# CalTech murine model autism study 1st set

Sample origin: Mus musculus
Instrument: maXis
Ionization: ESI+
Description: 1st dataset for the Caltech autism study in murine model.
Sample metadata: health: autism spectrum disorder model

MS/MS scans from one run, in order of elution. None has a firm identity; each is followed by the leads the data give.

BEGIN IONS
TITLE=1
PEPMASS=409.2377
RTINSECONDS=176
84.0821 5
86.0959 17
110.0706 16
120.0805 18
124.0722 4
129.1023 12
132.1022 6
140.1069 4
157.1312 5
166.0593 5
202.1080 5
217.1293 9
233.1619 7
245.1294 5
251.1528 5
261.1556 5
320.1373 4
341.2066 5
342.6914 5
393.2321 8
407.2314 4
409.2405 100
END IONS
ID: Fragments with one fitting formula: 140.1069 C8H14NO+, 120.0805 C8H10N+, 110.0706 C5H8N3+, 86.0959 C5H12N+.

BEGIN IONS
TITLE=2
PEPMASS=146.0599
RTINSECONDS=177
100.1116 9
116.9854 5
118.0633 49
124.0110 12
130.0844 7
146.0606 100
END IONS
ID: Best ion formula, uncertain: C9H8NO+.

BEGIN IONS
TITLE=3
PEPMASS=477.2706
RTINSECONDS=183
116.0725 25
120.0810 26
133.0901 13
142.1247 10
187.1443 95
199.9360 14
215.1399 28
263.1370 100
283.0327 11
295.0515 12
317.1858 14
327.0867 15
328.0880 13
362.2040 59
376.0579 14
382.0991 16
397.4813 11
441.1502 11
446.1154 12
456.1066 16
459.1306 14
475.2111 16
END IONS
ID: Best ion formula, uncertain: C24H37N4O6+.

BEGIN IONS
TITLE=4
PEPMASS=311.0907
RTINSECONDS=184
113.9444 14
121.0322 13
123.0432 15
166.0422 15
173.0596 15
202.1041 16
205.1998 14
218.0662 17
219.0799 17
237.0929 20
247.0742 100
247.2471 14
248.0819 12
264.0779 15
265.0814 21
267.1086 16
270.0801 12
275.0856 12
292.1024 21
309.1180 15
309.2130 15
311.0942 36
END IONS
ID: C18H15O5+; most likely C18H14O5 as [M+H]+. No structure assigned.

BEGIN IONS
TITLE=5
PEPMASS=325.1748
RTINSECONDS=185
85.0687 13
114.0677 18
117.0707 10
121.1046 10
136.0737 23
139.1167 11
164.0698 33 C9H10NO2+
166.0776 9
175.1185 10
182.0810 100 C9H12NO3+
205.0826 9
221.0903 10 C11H13N2O3+
243.1297 11
251.1792 10
273.1555 12
280.1619 14
290.1321 13
303.1808 11
309.1155 10
316.1942 10
323.1465 17
323.1741 19
END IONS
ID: Best ion formula, uncertain: C16H25N2O5+. Estimated probability 0.59.

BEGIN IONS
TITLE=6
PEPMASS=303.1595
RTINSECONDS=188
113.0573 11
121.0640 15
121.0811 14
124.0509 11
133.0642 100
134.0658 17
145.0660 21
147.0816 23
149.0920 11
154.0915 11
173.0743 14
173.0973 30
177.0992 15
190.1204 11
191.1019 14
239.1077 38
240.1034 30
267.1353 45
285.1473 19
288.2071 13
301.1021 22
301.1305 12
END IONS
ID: [M+H]+ of C18H22O4; best candidate, uncertain: Enterodiol, OCC(Cc1cccc(O)c1)C(CO)Cc1cccc(O)c1.

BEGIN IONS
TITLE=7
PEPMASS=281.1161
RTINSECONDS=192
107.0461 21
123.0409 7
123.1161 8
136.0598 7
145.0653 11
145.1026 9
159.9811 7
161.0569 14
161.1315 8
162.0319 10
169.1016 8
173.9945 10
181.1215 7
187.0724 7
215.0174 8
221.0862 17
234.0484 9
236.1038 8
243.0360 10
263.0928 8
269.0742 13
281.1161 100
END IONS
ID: Best ion formula, uncertain: C18H17O3+. A better scan would help confirm this.

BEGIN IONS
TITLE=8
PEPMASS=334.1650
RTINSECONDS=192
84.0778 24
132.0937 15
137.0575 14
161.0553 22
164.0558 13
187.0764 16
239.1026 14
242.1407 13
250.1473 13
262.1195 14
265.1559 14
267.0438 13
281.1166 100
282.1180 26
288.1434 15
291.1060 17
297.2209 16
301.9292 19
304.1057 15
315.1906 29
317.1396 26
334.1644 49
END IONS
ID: Composition C18H24NO5+; not identified further. A better scan would help confirm this.

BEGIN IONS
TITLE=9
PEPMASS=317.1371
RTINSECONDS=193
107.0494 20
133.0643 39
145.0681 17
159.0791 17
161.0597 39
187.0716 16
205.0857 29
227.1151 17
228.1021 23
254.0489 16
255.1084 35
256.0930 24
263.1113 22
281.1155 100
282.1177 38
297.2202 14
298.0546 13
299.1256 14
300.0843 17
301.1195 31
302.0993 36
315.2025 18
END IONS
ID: C18H21O5+; most likely C18H20O5 as [M+H]+. No structure assigned. Much of the strong signal is not assigned to this ion.

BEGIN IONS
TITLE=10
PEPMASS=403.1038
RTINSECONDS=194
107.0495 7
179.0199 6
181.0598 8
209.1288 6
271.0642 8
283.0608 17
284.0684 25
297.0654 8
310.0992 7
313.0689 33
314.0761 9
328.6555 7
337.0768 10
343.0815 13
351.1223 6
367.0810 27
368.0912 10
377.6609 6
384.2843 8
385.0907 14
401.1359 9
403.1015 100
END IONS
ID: Precursor loses 2 H2O to 367.0810, C2H4O2 to 343.0815. Ranked ion formulas (unconfirmed): C11H24N4O8PS+ (66% of fragment height).

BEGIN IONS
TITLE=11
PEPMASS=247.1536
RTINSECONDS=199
105.0681 7
107.0799 9
122.8683 14
124.0831 7
125.0594 7 C7H9O2+
133.1012 8 C10H13+
145.0989 7
147.1137 31
148.1162 7
157.1001 14 C12H13+ loss of H10O5
165.1288 11
171.0478 7
174.9994 6
192.9323 8
193.1238 19
195.9921 6
200.0738 9
201.1110 11 C10H17O4+ loss of C2H6O
217.0867 7
229.1431 100 C12H21O4+ loss of H2O
230.1465 13
238.1487 10
END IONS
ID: C12H23O5+; most likely C12H22O5 as [M+H]+. No structure assigned. Estimated probability 0.82.

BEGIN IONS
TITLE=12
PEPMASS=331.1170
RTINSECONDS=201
173.0621 9
178.0749 10
179.0810 11
182.0688 8
183.0795 11 C13H11O+
203.0849 5 C16H11+
207.0775 12
210.0664 18 C14H10O2+•
221.0956 14 C16H13O+
225.0887 33
239.1052 8 C16H15O2+ loss of C2H4O4
249.0891 43 C17H13O2+ loss of CH6O4
253.0860 10
267.1026 88
268.1021 13
271.0946 12 C16H15O4+ loss of C2H4O2
277.0867 14
285.1108 15 C17H17O4+ loss of CH2O2
295.0945 100 C18H15O4+ loss of 2 H2O
296.0961 15
313.1068 20 C18H17O5+ loss of H2O
314.1084 11
END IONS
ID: C18H19O6+; most likely C18H18O6 as [M+H]+. No structure assigned. Estimated probability 0.87.
Candidates for C18H18O6 [M+H]+, with the chance of each: O=C(O)CCc1ccc(O)c(-c2cc(CCC(=O)O)ccc2O)c1, p=0.25; O=C(O)CCc1ccc(Oc2cc(CCC(=O)O)ccc2O)cc1, p=0.08; other, p=0.67

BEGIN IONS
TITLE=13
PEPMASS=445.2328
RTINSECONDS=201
108.0456 3
137.0596 44 C8H9O2+
138.0639 3
179.0717 5
180.0765 4
189.0711 3
191.0757 3
206.0477 5
227.1651 3
249.1620 5 C19H21+
250.1427 61 C14H20NO3+
251.1416 4 C18H19O+
267.1709 75
268.1738 10
273.1221 3 C15H17N2O3+
325.0959 3
341.1928 3
370.6809 3
386.0424 7
408.0919 3
440.2966 3
445.2311 100 C24H33N2O6+ precursor
END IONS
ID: Composition C24H33N2O6+; not identified further. Class: Phenols. Estimated probability 0.99.

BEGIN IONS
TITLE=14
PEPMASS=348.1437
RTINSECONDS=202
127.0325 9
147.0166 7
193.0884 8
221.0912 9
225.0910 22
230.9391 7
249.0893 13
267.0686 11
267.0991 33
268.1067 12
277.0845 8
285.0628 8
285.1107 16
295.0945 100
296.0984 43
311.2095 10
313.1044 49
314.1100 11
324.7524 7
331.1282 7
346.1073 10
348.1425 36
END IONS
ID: Best ion formula, uncertain: C18H22NO6+.

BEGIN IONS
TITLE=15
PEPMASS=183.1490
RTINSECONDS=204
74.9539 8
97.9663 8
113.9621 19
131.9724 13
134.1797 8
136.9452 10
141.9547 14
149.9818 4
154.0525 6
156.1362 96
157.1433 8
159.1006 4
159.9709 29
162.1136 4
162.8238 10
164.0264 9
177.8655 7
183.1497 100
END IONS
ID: Composition C10H19N2O+; not identified further. A better scan would help confirm this. Much of the strong signal is not assigned to this ion.

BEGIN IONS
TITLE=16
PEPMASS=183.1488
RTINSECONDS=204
85.0668 2
94.0635 2
95.0880 2
113.9527 3
141.9483 4
143.0515 2
156.1376 91 C9H18NO+ loss of HCN
157.1425 6
159.0764 3
159.9701 13
163.0552 2
172.0721 3
177.9768 3
183.1484 100 C10H19N2O+ precursor
END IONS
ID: C10H19N2O+; most likely C10H18N2O as [M+H]+. No structure assigned. Estimated probability 0.88.

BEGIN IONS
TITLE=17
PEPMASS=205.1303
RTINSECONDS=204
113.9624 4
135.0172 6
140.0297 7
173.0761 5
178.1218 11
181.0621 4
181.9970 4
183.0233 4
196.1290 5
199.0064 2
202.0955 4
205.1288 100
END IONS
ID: Composition C10H18N2NaO+; not identified further. Another ion of the same compound would help confirm this.

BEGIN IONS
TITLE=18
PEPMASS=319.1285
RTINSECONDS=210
119.0875 12
132.0811 11 C9H10N+
162.0549 8 C9H8NO2+
166.0477 16
186.0855 9
188.0697 13 C11H10NO2+
200.1041 12
213.1694 7
214.0885 10
228.1052 11
249.1971 7
256.0943 26
257.0935 9
263.1560 7
284.0869 23
295.1537 9
299.2000 8
302.1019 100 C16H16NO5+ loss of NH3
303.1083 12 C16H17NO5+•
303.1566 8
317.1683 8
319.1288 55 C16H19N2O5+ precursor
END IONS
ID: Composition C16H19N2O5+; not identified further. A better scan would help confirm this. Estimated probability 0.96.

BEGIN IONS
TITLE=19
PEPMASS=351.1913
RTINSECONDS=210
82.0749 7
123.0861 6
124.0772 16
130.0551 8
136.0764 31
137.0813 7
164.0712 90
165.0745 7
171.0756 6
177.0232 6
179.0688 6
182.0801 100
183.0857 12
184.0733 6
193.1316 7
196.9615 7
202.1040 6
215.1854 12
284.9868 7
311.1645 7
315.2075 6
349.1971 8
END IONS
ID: Best ion formula, uncertain: C18H27N2O5+. A better scan would help confirm this.

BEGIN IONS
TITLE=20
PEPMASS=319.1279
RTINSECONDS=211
123.0824 6
134.0645 7
148.0753 100 C9H10NO+
156.0703 6
162.0536 8 C9H8NO2+
166.0862 44 C9H12NO2+
168.0814 6
194.0804 52 C10H12NO3+
203.1746 7
213.0732 6
214.0855 7 C13H12NO2+
219.1397 7
232.1329 6 C14H18NO2+ loss of C2HNO3
256.0922 17
273.1569 12
299.1291 6
300.1447 7
301.1469 23
302.1038 6
303.2923 9
309.6666 6
317.1536 7
END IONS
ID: Best ion formula, uncertain: C16H19N2O5+. Estimated probability 0.61.

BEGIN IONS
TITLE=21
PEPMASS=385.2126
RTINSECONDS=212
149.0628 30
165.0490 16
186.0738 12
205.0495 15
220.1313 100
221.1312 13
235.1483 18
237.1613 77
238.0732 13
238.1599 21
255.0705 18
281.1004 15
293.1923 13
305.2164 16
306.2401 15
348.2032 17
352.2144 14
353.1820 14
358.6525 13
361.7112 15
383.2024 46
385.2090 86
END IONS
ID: No confident match or formula.

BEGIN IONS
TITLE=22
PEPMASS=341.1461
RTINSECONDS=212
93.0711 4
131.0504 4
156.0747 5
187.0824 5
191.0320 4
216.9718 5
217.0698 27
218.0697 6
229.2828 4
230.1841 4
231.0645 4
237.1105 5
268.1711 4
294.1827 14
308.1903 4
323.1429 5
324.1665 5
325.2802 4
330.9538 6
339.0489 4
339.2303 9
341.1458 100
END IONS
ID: Composition C17H22N2NaO4+; not identified further. Another ion of the same compound would help confirm this.
